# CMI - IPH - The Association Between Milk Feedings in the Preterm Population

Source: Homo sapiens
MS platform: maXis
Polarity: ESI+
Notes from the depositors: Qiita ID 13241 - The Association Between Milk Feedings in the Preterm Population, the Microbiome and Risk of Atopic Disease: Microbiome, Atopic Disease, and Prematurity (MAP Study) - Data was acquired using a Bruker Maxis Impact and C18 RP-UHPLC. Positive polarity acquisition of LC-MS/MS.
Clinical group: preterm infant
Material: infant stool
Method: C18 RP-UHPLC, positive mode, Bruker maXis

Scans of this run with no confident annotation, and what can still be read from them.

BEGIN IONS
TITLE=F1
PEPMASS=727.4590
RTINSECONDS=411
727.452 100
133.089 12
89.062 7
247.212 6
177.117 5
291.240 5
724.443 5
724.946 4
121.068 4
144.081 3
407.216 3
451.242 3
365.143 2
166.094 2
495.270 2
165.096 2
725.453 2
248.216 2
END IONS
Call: Small ions: 144.081 C10H10N+.

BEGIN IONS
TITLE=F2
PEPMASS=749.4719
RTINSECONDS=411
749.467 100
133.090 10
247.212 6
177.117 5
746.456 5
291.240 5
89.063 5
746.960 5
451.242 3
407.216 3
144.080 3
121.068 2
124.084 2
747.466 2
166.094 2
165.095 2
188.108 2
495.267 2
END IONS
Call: Small ions: 144.080 C10H10N+.

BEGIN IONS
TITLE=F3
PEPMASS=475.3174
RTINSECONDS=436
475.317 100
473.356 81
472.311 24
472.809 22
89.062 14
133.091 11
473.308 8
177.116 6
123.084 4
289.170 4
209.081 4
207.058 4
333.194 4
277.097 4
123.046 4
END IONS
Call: Best ion formula, uncertain: C27H43N2O5+. The call may need more than this one scan. Some main peaks are unassigned, so the spectrum may be mixed.

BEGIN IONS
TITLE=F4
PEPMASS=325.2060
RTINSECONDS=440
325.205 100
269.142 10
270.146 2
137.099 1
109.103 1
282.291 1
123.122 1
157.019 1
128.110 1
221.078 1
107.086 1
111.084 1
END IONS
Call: Losses from the precursor: C4H8 to 269.142. Small ions: 107.086 C8H11+.

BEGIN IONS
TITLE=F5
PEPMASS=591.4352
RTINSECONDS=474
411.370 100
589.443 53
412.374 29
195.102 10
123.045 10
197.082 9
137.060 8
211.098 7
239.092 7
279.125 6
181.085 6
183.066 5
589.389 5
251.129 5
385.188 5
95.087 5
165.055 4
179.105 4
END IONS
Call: Losses from the precursor: C6H12O6 to 411.370. Small ions: 123.045 C7H7O2+.

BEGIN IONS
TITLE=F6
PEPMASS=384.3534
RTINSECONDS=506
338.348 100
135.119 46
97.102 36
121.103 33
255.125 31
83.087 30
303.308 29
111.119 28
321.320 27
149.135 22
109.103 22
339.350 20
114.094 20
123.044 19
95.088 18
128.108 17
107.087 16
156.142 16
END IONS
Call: Losses from the precursor: CH2O2 to 338.348. Small ions: 128.108 C7H14NO+, 97.102 C7H13+.

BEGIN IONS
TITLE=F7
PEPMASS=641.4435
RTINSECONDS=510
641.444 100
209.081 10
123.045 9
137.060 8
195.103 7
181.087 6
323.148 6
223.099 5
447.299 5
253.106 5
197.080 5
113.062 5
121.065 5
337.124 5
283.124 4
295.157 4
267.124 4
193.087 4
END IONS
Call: Small ions: 123.045 C7H7O2+.

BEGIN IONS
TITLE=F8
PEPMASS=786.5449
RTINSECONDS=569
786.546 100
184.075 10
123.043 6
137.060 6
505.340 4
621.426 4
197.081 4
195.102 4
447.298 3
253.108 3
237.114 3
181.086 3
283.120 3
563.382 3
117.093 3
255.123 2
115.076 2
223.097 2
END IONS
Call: Small ions: 115.076 C6H11O2+.

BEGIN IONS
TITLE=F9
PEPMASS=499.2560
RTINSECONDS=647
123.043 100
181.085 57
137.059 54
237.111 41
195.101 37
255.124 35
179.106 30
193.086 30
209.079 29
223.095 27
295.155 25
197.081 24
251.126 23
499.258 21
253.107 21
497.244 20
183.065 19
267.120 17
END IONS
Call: No confident match or formula.
